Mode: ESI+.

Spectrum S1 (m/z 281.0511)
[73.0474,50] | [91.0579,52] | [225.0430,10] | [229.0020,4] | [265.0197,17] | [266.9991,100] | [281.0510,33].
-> Likely siloxane background ion. (p = 0.95). tR 888 s.

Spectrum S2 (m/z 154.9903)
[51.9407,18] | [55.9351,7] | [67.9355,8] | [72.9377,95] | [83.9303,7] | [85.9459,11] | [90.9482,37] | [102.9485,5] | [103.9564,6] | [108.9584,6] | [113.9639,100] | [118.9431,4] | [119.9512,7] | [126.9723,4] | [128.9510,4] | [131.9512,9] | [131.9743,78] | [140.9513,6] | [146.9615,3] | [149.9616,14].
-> Likely inorganic or metal-containing ion. (p = 0.80). tR 885 s.

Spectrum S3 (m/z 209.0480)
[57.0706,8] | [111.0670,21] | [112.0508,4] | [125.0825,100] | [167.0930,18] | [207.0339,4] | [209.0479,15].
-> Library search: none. No formula scored well. Low-mass fragments fit 111.0670 C4H7N4+. tR 890 s.

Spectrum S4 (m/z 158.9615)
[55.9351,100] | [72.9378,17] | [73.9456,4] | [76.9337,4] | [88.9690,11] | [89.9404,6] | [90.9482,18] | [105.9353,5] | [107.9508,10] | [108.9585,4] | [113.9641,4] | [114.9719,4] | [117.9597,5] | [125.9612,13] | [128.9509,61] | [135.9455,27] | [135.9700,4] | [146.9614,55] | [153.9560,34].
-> Likely inorganic or metal-containing ion. (p = 0.80). tR 881 s.

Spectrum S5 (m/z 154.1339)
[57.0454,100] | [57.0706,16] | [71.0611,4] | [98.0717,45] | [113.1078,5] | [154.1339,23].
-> Likely formula C8H15N3 ([M+H]+, ion C8H16N3+). (p = 0.88). tR 894 s.
Assigned peaks: m/z 154.1339 C8H16N3+ (precursor) | m/z 113.1078 C6H13N2+ (C2H3N lost) | m/z 98.0717 C4H8N3+ (C4H8 lost) | m/z 71.0611 C3H7N2+ (C5H9N lost) | m/z 57.0706 C4H9+ (C4H7N3 lost) | m/z 57.0454 C2H5N2+ (C6H11N lost)

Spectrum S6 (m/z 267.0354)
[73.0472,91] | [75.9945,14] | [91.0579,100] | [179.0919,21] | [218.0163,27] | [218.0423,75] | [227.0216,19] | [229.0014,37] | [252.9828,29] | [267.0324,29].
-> Reads as magnesium adduct ion (MgC10H11O7+). This scan alone may not settle the call. (p = 0.95). tR 889 s.

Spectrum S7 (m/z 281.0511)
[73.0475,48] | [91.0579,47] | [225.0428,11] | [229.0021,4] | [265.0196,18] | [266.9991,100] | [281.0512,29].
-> Likely siloxane background ion. (p = 0.95). tR 893 s.

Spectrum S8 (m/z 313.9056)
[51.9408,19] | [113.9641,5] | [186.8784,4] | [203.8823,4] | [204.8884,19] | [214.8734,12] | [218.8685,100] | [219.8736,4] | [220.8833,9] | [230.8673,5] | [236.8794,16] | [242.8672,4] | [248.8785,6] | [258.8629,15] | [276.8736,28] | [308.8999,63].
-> Likely inorganic or metal-containing ion. (p = 0.80). tR 882 s.

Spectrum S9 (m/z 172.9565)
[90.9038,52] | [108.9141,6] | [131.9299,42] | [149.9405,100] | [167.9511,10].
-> Likely inorganic or metal-containing ion. (p = 0.80). tR 882 s.

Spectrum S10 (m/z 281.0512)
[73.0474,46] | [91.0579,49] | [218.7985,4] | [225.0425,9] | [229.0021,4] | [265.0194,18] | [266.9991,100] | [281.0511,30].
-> Likely siloxane background ion. (p = 0.95). tR 883 s.

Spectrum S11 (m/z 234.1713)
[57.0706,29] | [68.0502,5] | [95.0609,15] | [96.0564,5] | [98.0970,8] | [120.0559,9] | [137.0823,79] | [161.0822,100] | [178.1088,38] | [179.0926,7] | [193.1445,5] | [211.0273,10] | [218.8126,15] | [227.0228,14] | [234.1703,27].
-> Likely formula C12H19N5 ([M+H]+, ion C12H20N5+). (p = 0.75). tR 894 s.
Assigned peaks: m/z 234.1703 C12H20N5+ (precursor) | m/z 193.1445 C10H17N4+ (C2H3N lost) | m/z 178.1088 C8H12N5+ (C4H8 lost) | m/z 161.0822 C8H9N4+ (C4H11N lost) | m/z 137.0823 C6H9N4+ (C6H11N lost) | m/z 120.0559 C6H6N3+ (C6H14N2 lost) | m/z 98.0970 C6H12N+ (C6H8N4 lost) | m/z 96.0564 C4H6N3+ (C8H14N2 lost) | m/z 95.0609 C5H7N2+ (C7H13N3 lost) | m/z 68.0502 C4H6N+ (C8H14N4 lost) | m/z 57.0706 C4H9+ (C8H11N5 lost)

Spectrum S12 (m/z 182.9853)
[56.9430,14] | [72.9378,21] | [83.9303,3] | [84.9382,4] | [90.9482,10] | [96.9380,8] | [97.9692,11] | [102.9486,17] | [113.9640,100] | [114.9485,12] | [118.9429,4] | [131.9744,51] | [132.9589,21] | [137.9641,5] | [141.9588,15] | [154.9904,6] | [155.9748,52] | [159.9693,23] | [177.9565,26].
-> Likely inorganic or metal-containing ion. (p = 0.80). tR 882 s.

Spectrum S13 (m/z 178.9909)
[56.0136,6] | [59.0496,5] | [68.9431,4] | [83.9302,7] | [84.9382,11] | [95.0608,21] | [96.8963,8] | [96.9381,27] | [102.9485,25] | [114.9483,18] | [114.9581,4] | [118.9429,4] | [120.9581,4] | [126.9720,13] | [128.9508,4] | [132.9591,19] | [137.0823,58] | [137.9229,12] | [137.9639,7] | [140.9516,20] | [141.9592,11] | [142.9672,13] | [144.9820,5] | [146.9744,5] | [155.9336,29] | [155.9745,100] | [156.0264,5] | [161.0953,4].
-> Likely inorganic or metal-containing ion. (p = 0.80). tR 884 s.

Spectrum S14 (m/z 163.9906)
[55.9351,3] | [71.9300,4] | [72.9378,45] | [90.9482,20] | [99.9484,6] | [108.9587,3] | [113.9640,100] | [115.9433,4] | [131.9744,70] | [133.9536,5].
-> Likely inorganic or metal-containing ion. (p = 0.80). tR 882 s.

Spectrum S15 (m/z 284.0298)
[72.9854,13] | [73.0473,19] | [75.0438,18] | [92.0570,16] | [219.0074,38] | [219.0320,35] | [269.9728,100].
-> Likely inorganic or metal-containing ion. This scan alone may not settle the call. (p = 0.75). tR 890 s.

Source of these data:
Source given for the study: environmental samples
Acquired on: Q Exactive
Sample: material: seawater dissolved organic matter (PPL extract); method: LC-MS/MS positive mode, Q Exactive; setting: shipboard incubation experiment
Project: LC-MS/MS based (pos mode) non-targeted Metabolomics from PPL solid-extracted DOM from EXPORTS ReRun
